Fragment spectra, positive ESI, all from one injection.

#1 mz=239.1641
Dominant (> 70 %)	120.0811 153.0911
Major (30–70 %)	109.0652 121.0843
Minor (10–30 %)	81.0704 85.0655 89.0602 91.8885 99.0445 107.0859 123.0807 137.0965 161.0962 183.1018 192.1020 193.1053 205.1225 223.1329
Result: Neutral losses: C4H8 to 183.1018. Small ions: 137.0965 C9H13O+, 123.0807 C8H11O+, 109.0652 C7H9O+, 107.0859 C8H11+, 99.0445 C5H7O2+, 89.0602 C4H9O2+, 85.0655 C5H9O+, 81.0704 C6H9+. Formula: undetermined. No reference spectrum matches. It comes off at 2.8 min.

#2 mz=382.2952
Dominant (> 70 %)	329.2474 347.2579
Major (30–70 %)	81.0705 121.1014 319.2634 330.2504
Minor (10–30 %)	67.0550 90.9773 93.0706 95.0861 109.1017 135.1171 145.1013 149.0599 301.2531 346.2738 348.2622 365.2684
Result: Ion formula C22H40NO4+; adduct and structure open. It comes off at 4.9 min.
Assigned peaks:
67.0550: C5H7+
81.0705: C6H9+
93.0706: C7H9+
95.0861: C7H11+
109.1017: C8H13+
121.1014: C9H13+
135.1171: C10H15+
145.1013: C11H13+
149.0599: C9H9O2+
301.2531: C21H33O+ loss of CH7NO3
319.2634: C21H35O2+ loss of CH5NO2

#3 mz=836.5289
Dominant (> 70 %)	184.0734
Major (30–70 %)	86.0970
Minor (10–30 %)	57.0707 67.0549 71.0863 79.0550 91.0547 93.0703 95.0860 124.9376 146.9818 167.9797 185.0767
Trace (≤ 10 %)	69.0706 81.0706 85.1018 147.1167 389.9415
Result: Small ions: 95.0860 C7H11+, 93.0703 C7H9+, 91.0547 C7H7+, 86.0970 C5H12N+, 85.1018 C6H13+, 81.0706 C6H9+. Formula: undetermined. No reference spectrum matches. It comes off at 6.6 min.

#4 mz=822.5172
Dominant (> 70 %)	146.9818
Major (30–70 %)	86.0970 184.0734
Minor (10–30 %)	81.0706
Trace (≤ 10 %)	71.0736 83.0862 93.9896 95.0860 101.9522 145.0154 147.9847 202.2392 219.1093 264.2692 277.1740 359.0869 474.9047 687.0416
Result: Small ions: 95.0860 C7H11+, 86.0970 C5H12N+, 83.0862 C6H11+, 81.0706 C6H9+. Formula: undetermined. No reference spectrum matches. It comes off at 6.8 min.

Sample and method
Species: Homo sapiens
MS platform: Q Exactive
Study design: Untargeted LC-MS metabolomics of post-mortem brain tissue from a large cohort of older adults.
Material: brain tissue
Data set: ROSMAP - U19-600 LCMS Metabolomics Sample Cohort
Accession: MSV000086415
